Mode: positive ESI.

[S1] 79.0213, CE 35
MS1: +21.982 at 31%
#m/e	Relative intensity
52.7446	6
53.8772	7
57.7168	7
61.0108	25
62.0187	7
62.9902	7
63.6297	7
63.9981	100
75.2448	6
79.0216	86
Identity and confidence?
Best structure, with high confidence: Dimethyl sulfoxide, C[S+](C)[O-] (C2H6OS, [M+H]+). Estimated probability 0.90. Eluted at 418 s.
Possible structures for C2H6OS [M+H]+ (probability): Dimethyl sulfoxide, C[S+](C)[O-], p=90% | other, p=10%
Peaks: 61.0108 C2H5S+ (loss of H2O) | 62.9902 CH3OS+ (loss of CH4) | 79.0216 C2H7OS+ precursor

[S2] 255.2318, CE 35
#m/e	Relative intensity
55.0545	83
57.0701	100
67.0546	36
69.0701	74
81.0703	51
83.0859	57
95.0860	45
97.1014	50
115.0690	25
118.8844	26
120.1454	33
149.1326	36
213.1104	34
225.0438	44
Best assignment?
C16H31O2+; most likely C16H30O2 as [M+H]+. No structure assigned. Estimated probability 0.82. The spectrum may be mixed. Eluted at 419 s.
Peaks: 55.0545 C4H7+ | 57.0701 C4H9+ | 67.0546 C5H7+ | 69.0701 C5H9+ | 81.0703 C6H9+ | 83.0859 C6H11+ | 95.0860 C7H11+ | 97.1014 C7H13+

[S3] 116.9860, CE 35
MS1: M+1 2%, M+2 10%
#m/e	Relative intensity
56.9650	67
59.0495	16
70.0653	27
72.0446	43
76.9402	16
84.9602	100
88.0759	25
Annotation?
Reads as inorganic or metal-containing ion. A better scan would help confirm this. Estimated probability 0.78. Eluted at 419 s.

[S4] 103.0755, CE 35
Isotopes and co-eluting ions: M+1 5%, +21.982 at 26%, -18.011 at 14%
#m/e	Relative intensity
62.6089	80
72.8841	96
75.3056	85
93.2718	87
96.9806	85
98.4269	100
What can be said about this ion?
Ion formula probably C5H11O2+. A better scan would help confirm this. Some main peaks are unassigned, so the spectrum may be mixed. Eluted at 420 s.

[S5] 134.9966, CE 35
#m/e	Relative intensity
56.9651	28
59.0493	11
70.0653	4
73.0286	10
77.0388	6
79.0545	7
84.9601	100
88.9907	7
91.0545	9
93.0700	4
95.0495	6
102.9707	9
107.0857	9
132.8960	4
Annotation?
Likely calcium adduct ion: CaC2H7O4+. Estimated probability 0.78. The spectrum may be mixed. Eluted at 421 s.

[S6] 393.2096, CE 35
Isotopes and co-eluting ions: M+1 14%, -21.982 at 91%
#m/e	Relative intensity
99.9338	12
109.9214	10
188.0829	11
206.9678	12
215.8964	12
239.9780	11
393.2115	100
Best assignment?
Ion formula probably C16H34NaO9+. This ion alone may not settle the call. Eluted at 422 s.

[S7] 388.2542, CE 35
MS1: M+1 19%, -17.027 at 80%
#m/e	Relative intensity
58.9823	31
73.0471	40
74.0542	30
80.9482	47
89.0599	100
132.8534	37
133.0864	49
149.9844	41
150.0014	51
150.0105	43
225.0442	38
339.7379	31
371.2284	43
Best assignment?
Likely Octaethylene glycol, OCCOCCOCCOCCOCCOCCOCCOCCO (C16H34O9, [M+NH4]+). Some main peaks are unassigned, so the spectrum may be mixed. Eluted at 422 s.

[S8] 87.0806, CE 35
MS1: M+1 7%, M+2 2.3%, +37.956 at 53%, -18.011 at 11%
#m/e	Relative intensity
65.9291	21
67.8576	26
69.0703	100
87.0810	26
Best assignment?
Ion formula probably C5H11O+. Estimated probability 0.51. Eluted at 424 s.
Possible structures for C5H10O [M+H]+ (probability): Cyclopentanol, OC1CCCC1, p=14% | 2-methyl-3-buten-2-ol, C=CC(C)(C)O, p=4% | other, p=82%
Peaks: 69.0703 C5H9+ (loss of H2O) | 87.0810 C5H11O+ precursor

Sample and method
Organism or sample type: Vibrio cholerae
Instrument: Thermo Fusion Orbitrap
Study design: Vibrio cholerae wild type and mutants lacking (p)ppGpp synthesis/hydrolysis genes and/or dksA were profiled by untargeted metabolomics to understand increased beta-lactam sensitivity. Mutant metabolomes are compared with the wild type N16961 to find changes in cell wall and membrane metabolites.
Sample: strain: N16961 background; method: rp pos; material: bacterial cells; factor: mutanat; sample source: Bacterial origin
Data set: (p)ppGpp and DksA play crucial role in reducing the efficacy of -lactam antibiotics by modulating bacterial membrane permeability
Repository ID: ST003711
